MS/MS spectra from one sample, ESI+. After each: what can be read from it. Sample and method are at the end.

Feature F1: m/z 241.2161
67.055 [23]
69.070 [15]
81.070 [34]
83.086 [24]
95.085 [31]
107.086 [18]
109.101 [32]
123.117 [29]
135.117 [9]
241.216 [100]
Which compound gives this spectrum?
Ion C15H29O2+, likely [M+H]+ of C15H28O2; structure open. RT = 6.3 min.
Peaks: 67.055 = C5H7+; 69.070 = C5H9+; 81.070 = C6H9+; 83.086 = C6H11+; 95.085 = C7H11+; 107.086 = C8H11+; 109.101 = C8H13+; 123.117 = C9H15+; 241.216 = C15H29O2+ precursor

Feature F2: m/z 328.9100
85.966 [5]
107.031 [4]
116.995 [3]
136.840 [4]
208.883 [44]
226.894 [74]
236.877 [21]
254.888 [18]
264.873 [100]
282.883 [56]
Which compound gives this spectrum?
Reads as inorganic or metal-containing ion. RT = 6.6 min

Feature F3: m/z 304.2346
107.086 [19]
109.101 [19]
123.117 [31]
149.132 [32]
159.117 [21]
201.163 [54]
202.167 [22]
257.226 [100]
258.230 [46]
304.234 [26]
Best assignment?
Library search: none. No formula scored well. RT = 5.8 min

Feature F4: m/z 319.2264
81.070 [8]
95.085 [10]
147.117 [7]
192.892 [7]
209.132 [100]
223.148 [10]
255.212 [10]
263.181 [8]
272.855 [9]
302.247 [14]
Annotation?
Ion formula probably C20H31O3+. The call may need more than this one scan. RT = 4.9 min

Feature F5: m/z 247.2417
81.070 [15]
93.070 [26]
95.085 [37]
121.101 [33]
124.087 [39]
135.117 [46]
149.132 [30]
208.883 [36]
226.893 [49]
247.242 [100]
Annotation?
Composition C18H31+; not identified further. A better scan would help confirm this. RT = 6.8 min.
Peaks: 81.070 = C6H9+; 93.070 = C7H9+; 95.085 = C7H11+; 121.101 = C9H13+; 135.117 = C10H15+; 149.132 = C11H17+; 247.242 = C18H31+ precursor

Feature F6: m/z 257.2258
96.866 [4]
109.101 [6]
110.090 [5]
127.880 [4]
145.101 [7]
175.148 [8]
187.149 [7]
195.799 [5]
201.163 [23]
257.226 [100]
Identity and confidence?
Ion formula probably C19H29+. RT = 5.8 min.
Peaks: 109.101 = C8H13+; 145.101 = C11H13+; 175.148 = C13H19+; 187.149 = C14H19+; 201.163 = C15H21+; 257.226 = C19H29+ precursor

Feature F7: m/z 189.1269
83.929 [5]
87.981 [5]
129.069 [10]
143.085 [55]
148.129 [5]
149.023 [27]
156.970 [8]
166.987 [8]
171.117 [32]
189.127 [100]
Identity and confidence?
Composition C13H17O+; not identified further. A better scan would help confirm this. RT = 5.3 min.
Peaks: 129.069 = C10H9+; 143.085 = C11H11+; 171.117 = C13H15+; 189.127 = C13H17O+ precursor

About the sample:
Source: Rattus norvegicus
Mass spectrometer: Q Exactive
Preparation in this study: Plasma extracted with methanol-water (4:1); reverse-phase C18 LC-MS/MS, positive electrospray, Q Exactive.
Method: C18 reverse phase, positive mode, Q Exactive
Strain: Sprague-Dawley
Light cycle: normal light-dark
Material: blood plasma
Time: day 60
Treatment: prebiotic diet
Latitude and longitude as deposited: 40.10 N, 102.50 W
Extract: methanol-water (4:1)
Project: ONR Primary - Rat - plasma
